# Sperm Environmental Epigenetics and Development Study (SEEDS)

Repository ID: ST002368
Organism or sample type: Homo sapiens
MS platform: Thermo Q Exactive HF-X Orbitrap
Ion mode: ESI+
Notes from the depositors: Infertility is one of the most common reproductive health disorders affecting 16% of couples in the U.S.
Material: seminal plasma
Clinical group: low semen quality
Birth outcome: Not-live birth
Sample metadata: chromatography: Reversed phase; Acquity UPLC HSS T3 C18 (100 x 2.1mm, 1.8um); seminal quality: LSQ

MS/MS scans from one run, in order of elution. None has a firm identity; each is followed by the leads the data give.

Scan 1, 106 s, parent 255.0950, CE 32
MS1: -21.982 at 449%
pico m/z 84.045, int. 6 C4H6NO+
pico m/z 110.072, int. 15
pico m/z 136.076, int. 5 C8H10NO+
pico m/z 140.068, int. 8 C5H11NNaO2+
pico m/z 155.997, int. 2
pico m/z 156.027, int. 56 C4H7NNaO4+ (loss of C5H9NO)
pico m/z 209.139, int. 2
pico m/z 237.133, int. 2
pico m/z 255.095, int. 100 precursor
Assignment: [M+Na]+ of C9H16N2O5; a weak lead is Aspartyl-Valine, CC(C)C(NC(=O)C(N)CC(=O)O)C(=O)O or something close to it. Likely class: Carboxylic acids and derivatives.
Ranked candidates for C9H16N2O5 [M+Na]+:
Aspartyl-Valine, CC(C)C(NC(=O)C(N)CC(=O)O)C(=O)O (0.68)
none of these (0.32)

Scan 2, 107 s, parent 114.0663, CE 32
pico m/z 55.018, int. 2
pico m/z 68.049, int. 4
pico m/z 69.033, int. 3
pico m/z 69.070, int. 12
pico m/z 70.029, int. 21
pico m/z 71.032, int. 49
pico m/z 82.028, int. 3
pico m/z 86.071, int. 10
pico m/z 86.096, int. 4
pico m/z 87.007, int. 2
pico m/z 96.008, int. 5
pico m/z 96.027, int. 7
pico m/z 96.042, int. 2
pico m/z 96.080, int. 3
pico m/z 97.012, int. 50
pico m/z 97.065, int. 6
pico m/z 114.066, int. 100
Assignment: Composition C4H8N3O+; not identified further. This scan alone may not settle the call. The spectrum may be mixed.

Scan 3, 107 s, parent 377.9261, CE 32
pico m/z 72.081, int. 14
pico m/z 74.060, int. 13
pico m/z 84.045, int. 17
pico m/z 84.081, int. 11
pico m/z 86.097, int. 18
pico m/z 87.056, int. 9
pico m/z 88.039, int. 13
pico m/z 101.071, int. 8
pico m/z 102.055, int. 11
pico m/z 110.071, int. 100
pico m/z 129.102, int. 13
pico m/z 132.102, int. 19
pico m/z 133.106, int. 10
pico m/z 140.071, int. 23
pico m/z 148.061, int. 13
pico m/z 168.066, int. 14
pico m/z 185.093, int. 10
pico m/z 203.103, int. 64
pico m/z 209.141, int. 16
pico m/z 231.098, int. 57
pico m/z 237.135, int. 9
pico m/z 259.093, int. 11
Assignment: Low-mass fragments fit 168.066 C8H10NO3+, 148.061 C5H10NO4+, 140.071 C7H10NO2+, 132.102 C6H14NO2+, 129.102 C6H13N2O+, 110.071 C5H8N3+, 102.055 C4H8NO2+, 101.071 C4H9N2O+, 88.039 C3H6NO2+, 86.097 C5H12N+, 84.081 C5H10N+, 84.045 C4H6NO+, 74.060 C3H8NO+, 72.081 C4H10N+. Possible markers: 110.071 (histidine immonium), 86.097 (leucine or isoleucine immonium), 84.045 (glutamate or glutamine fragment). No formula scored well. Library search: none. The spectrum may be mixed.

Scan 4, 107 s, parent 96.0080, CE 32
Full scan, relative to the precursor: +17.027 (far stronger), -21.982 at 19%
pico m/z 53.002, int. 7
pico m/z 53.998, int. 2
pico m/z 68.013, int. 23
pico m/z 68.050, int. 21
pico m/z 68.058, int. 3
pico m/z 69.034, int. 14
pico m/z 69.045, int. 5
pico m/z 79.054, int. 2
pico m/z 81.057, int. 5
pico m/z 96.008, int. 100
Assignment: Composition C4H2NO2+; not identified further. This ion alone may not settle the call.

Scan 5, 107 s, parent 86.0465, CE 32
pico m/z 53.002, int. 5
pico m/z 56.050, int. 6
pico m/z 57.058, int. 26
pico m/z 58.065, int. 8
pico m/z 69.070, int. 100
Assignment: Low-mass fragments fit 56.050 C3H6N+. No formula scored well. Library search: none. The spectrum may be mixed.

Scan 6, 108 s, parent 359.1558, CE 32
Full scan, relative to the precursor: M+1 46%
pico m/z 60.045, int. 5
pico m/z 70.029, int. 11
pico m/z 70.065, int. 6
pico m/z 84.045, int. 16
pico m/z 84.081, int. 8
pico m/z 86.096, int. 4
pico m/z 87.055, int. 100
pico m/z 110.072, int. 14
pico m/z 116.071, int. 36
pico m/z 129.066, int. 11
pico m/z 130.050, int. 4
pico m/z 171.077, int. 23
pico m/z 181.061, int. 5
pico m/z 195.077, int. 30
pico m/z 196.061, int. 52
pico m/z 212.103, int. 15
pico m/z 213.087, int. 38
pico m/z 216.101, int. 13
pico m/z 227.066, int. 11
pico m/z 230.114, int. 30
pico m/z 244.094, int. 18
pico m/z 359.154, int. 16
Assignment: Losses from the precursor: C5H7NO3 to 230.114. Low-mass fragments fit 171.077 C7H11N2O3+, 129.066 C5H9N2O2+, 116.071 C5H10NO2+, 110.072 C5H8N3+, 87.055 C3H7N2O+, 84.081 C5H10N+, 84.045 C4H6NO+, 70.065 C4H8N+, 70.029 C3H4NO+. Possible markers: 84.045 (glutamate or glutamine fragment). No formula scored well. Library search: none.

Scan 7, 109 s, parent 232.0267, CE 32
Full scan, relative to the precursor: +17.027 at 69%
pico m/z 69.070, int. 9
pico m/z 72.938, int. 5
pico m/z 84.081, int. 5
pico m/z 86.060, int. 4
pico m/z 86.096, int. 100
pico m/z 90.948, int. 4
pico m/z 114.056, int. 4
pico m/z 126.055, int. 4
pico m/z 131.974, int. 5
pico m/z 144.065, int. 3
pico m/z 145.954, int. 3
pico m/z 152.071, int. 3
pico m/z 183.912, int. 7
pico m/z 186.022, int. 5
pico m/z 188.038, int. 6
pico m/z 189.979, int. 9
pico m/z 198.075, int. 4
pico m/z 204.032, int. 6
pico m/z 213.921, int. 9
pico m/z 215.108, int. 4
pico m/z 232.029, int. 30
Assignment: Likely inorganic or metal-containing ion. This scan alone may not settle the call.

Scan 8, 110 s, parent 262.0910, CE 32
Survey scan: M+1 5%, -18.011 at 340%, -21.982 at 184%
pico m/z 136.076, int. 11
pico m/z 216.033, int. 14
pico m/z 218.065, int. 100 C7H9N5NaO2+ (loss of C2H4O)
pico m/z 262.091, int. 59 precursor
Assignment: Tentatively Dihydrobiopterin, CC(O)C(O)C1=Nc2c([nH]c(N)nc2=O)NC1 (C9H13N5O3, [M+Na]+).
Ranked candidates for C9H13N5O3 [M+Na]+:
Dihydrobiopterin, CC(O)C(O)C1=Nc2c([nH]c(N)nc2=O)NC1 (0.63)
none of these (0.37)

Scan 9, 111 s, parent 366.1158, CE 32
pico m/z 70.029, int. 11 C3H4NO+
pico m/z 70.065, int. 100 C4H8N+
pico m/z 71.069, int. 13
pico m/z 84.044, int. 13 C4H6NO+
pico m/z 84.080, int. 9 C5H10N+
pico m/z 87.055, int. 39
pico m/z 88.039, int. 21 C3H6NO2+
pico m/z 98.024, int. 12 C4H4NO2+
pico m/z 112.087, int. 10
pico m/z 113.035, int. 7
pico m/z 116.071, int. 55 C5H10NO2+
pico m/z 117.075, int. 13
pico m/z 138.055, int. 32 C7H8NO2+
pico m/z 168.066, int. 13 C8H10NO3+
pico m/z 184.071, int. 11
pico m/z 212.064, int. 8
pico m/z 221.067, int. 39
pico m/z 235.065, int. 8
pico m/z 244.079, int. 11 C8H15NNaO6+
pico m/z 246.073, int. 20 C10H14O7+•
pico m/z 348.104, int. 7
pico m/z 366.116, int. 89 precursor
Assignment: [M+Na]+ of C15H21NO8; probably N-Fructosyl tyrosine, O=C(O)C(Cc1ccc(O)cc1)NCC1(O)OC(CO)C(O)C1O or a near isomer. This ion alone may not settle the call. The spectrum may be mixed.

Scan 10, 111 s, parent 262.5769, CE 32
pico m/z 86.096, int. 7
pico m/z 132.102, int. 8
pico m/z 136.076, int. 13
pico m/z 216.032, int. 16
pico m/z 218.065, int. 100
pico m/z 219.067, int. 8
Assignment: No formula scored well. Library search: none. The spectrum may be mixed.

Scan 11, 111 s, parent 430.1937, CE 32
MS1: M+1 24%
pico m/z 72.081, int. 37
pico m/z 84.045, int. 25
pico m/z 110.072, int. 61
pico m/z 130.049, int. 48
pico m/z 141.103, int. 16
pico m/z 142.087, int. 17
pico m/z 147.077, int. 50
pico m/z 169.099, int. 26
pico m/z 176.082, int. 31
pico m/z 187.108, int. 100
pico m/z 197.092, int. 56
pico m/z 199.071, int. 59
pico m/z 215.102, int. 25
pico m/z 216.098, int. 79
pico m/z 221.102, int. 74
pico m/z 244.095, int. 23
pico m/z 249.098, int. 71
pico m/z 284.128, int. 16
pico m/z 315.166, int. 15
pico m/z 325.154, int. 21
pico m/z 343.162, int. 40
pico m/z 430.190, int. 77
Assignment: Candidate ion formulas, none certain: C17H28N5O8+ (89% of fragment height). Top candidate: [M+H]+ of C17H27N5O8. Assuming C17H28N5O8+: fragments: 343.162 C14H23N4O6+, 315.166 C13H23N4O5+, 249.098 C11H13N4O3+, 221.102 C9H17O6+, 216.098 C8H14N3O4+, 215.102 C9H15N2O4+, 199.071 C8H11N2O4+, 197.092 C9H13N2O3+, 187.108 C8H15N2O3+, 176.082 C9H10N3O+, 147.077 C5H11N2O3+, 142.087 C7H12NO2+, 141.103 C7H13N2O+, 130.049 C5H8NO3+, 110.072 C5H8N3+, 84.045 C4H6NO+, 72.081 C4H10N+. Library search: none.

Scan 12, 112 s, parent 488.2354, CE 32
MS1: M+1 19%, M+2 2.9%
pico m/z 74.060, int. 3 C3H8NO+
pico m/z 84.044, int. 10 C4H6NO+
pico m/z 84.081, int. 28 C5H10N+
pico m/z 101.108, int. 2 C5H13N2+
pico m/z 102.055, int. 24 C4H8NO2+
pico m/z 129.102, int. 37 C6H13N2O+
pico m/z 130.054, int. 2
pico m/z 130.086, int. 22 C6H12NO2+
pico m/z 139.087, int. 2 C7H11N2O+
pico m/z 140.071, int. 8 C7H10NO2+
pico m/z 147.113, int. 28 C6H15N2O2+
pico m/z 157.097, int. 1
pico m/z 167.082, int. 4 C8H11N2O2+
pico m/z 185.092, int. 4 C8H13N2O3+
pico m/z 195.077, int. 3 C9H11N2O3+
pico m/z 213.087, int. 2 C9H13N2O4+
pico m/z 222.123, int. 2 C11H16N3O2+
pico m/z 240.134, int. 7 C11H18N3O3+
pico m/z 258.145, int. 9 C11H20N3O4+
pico m/z 276.156, int. 3 C11H22N3O5+
pico m/z 470.225, int. 9 C20H32N5O8+ (loss of H2O)
pico m/z 488.236, int. 100 precursor
Assignment: Likely formula C20H33N5O9 ([M+H]+, ion C20H34N5O9+). Likely class: Polypeptides.
Ranked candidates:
CC(O)C(NC(=O)C1CCC(=O)N1)C(=O)NC(CCC(=O)O)C(=O)NC(CCCCN)C(=O)O as [M+H]+ (in silico) (0.09)
CC(O)C(NC(=O)C(N)CCC(=O)O)C(=O)NC(CCC(=O)O)C(=O)NC(CCCCN)C(=O)O as [M+H-H2O]+ (in silico) (0.04)
none of these (0.87)

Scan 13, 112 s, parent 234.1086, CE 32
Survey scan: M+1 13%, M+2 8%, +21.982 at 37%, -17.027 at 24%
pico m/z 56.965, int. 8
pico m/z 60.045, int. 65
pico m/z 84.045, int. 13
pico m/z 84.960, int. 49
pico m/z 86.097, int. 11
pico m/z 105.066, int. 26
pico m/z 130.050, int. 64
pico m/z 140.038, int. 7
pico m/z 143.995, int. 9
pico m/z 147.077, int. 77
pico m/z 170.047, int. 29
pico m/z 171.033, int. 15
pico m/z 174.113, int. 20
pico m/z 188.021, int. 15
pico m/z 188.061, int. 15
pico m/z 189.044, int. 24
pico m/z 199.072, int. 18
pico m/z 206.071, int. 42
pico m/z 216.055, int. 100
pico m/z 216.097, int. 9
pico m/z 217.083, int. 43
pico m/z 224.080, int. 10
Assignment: Losses from the precursor: NH3 to 217.083, H2O + NH3 to 199.072, C5H7NO3 to 105.066. Low-mass fragments fit 147.077 C5H11N2O3+, 130.050 C5H8NO3+, 105.066 C3H9N2O2+, 86.097 C5H12N+, 84.045 C4H6NO+, 60.045 C2H6NO+. No formula scored well. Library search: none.

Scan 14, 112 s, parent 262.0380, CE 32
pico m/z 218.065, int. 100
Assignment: Composition C9H12NO6S+; not identified further. This scan alone may not settle the call. The spectrum may be mixed.

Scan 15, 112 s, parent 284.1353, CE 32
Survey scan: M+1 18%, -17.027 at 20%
pico m/z 84.044, int. 11 C4H6NO+
pico m/z 86.097, int. 41 C5H12N+
pico m/z 110.072, int. 100 C5H8N3+
pico m/z 147.076, int. 9 C5H11N2O3+
pico m/z 156.077, int. 19 C6H10N3O2+
pico m/z 171.032, int. 7
pico m/z 187.037, int. 10
pico m/z 189.045, int. 14
pico m/z 204.063, int. 32
pico m/z 206.067, int. 8
pico m/z 220.118, int. 8
pico m/z 221.103, int. 9 C10H13N4O2+ (loss of CH5NO2)
pico m/z 237.991, int. 29
pico m/z 240.047, int. 13
pico m/z 248.113, int. 8
pico m/z 249.098, int. 21 C11H13N4O3+ (loss of H2O + NH3)
pico m/z 256.001, int. 9
pico m/z 266.064, int. 17
pico m/z 266.121, int. 11
pico m/z 267.107, int. 12
pico m/z 269.980, int. 22
pico m/z 284.133, int. 24 precursor
Assignment: Tentative composition C11H18N5O4+.
Ranked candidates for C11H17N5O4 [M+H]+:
Histidylglutamine, NC(=O)CCC(NC(=O)C(N)Cc1c[nH]cn1)C(=O)O (0.20)
Histidinyl-Gamma-glutamate, NC(CCC(=O)NC(=O)C(N)Cc1cnc[nH]1)C(=O)O (0.09)
glutaminylhistidine, NC(=O)CCC(N)C(=O)NC(Cc1cnc[nH]1)C(=O)O (0.08)
none of these (0.63)

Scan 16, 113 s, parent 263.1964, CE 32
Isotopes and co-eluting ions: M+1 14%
pico m/z 86.097, int. 72 C5H12N+
pico m/z 132.102, int. 100 C6H14NO2+
pico m/z 219.067, int. 8
Assignment: Tentative composition C12H27N2O4+.

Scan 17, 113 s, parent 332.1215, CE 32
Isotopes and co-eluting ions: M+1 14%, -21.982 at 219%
pico m/z 83.024, int. 1
pico m/z 123.053, int. 3 C4H8N2NaO+
pico m/z 151.048, int. 15 C5H8N2NaO2+
pico m/z 152.032, int. 11 C5H7NNaO3+
pico m/z 158.058, int. 5 C8H9NNaO+
pico m/z 169.059, int. 25 C5H10N2NaO3+
pico m/z 180.027, int. 4 C6H7NNaO4+
pico m/z 204.064, int. 2 C9H11NNaO3+
pico m/z 225.075, int. 1
pico m/z 298.069, int. 4
pico m/z 314.109, int. 1
pico m/z 315.095, int. 4 C14H16N2NaO5+ (loss of NH3)
pico m/z 332.122, int. 100 precursor
Assignment: [M+Na]+ of C14H19N3O5; probably tyrosylglutamine, NC(=O)CCC(NC(=O)C(N)Cc1ccc(O)cc1)C(=O)O or a near isomer.
Ranked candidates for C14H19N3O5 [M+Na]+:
tyrosylglutamine, NC(=O)CCC(NC(=O)C(N)Cc1ccc(O)cc1)C(=O)O (0.74)
none of these (0.26)

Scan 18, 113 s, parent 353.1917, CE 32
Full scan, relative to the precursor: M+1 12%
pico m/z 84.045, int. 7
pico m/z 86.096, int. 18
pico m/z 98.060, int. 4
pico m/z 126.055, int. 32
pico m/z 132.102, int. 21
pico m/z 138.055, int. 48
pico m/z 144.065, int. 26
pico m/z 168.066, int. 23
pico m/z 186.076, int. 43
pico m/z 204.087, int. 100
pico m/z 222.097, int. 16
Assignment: Low-mass fragments fit 144.065 C6H10NO3+, 138.055 C7H8NO2+, 132.102 C6H14NO2+, 126.055 C6H8NO2+, 86.096 C5H12N+, 84.045 C4H6NO+. Possible markers: 86.096 (leucine or isoleucine immonium). No formula scored well. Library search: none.

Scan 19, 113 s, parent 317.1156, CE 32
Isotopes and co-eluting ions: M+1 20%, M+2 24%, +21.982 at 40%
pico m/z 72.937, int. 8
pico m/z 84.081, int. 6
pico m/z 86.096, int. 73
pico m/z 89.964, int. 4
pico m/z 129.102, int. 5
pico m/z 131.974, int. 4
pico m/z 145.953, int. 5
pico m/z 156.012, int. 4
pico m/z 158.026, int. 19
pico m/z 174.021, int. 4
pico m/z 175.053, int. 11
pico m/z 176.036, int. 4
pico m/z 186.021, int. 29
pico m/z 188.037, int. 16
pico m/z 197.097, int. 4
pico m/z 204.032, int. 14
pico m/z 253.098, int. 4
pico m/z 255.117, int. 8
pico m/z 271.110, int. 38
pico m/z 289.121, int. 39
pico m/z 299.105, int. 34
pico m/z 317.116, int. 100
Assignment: Losses from the precursor: H2O to 299.105, CO to 289.121, CH2O2 to 271.110. Low-mass fragments fit 129.102 C6H13N2O+, 86.096 C5H12N+, 84.081 C5H10N+. Possible markers: 86.096 (leucine or isoleucine immonium). No formula scored well. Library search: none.

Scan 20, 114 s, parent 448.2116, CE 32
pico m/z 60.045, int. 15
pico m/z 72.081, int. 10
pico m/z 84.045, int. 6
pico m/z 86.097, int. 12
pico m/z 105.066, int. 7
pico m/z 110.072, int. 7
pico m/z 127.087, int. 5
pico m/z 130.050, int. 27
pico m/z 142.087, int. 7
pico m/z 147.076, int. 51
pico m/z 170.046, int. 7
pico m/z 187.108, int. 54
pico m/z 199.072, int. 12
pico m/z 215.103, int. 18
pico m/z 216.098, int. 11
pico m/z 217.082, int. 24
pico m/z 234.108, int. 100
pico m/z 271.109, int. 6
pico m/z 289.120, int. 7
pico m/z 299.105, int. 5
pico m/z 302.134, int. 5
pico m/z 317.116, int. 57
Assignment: Candidate ion formulas, none certain: C19H34N3O7S+ (94% of fragment height). Top candidate: [M+H]+ of C19H33N3O7S. Assuming C19H34N3O7S+: fragment formulas: 317.116 C13H21N2O5S+, 302.134 C12H20N3O6+, 299.105 C13H19N2O4S+, 234.108 C8H16N3O5+, 217.082 C8H13N2O5+, 216.098 C8H14N3O4+, 215.103 C9H15N2O4+, 199.072 C8H11N2O4+, 187.108 C8H15N2O3+, 170.046 C7H8NO4+, 147.076 C5H11N2O3+, 142.087 C7H12NO2+, 130.050 C5H8NO3+, 127.087 C6H11N2O+, 110.072 C5H8N3+, 105.066 C3H9N2O2+, 86.097 C5H12N+, 84.045 C4H6NO+, 72.081 C4H10N+, 60.045 C2H6NO+. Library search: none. The spectrum may be mixed.

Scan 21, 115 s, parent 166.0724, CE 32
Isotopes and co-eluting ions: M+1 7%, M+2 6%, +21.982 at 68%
pico m/z 110.035, int. 4 C4H4N3O+ (loss of C2H4N2)
pico m/z 120.081, int. 1
pico m/z 124.047, int. 1
pico m/z 128.046, int. 1
pico m/z 135.031, int. 1 C5H3N4O+ (loss of CH5N)
pico m/z 149.046, int. 22 C6H5N4O+ (loss of NH3)
pico m/z 166.073, int. 100 precursor
Assignment: [M+H]+ of C6H7N5O; a weak lead is 1-Methylguanine, Cn1c(N)nc2nc[nH]c2c1=O or something close to it.
Ranked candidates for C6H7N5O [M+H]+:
1-Methylguanine, Cn1c(N)nc2nc[nH]c2c1=O (0.14)
O6-MeG, COc1nc(N)nc2nc[nH]c12 (0.12)
Cn1c(=O)[nH]c2[nH]cnc2c1=N (0.12)
none of these (0.62)

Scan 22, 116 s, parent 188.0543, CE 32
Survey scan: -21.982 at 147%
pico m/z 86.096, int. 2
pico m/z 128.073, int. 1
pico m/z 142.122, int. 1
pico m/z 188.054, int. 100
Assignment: Composition C6H7N5NaO+; not identified further. This ion alone may not settle the call.
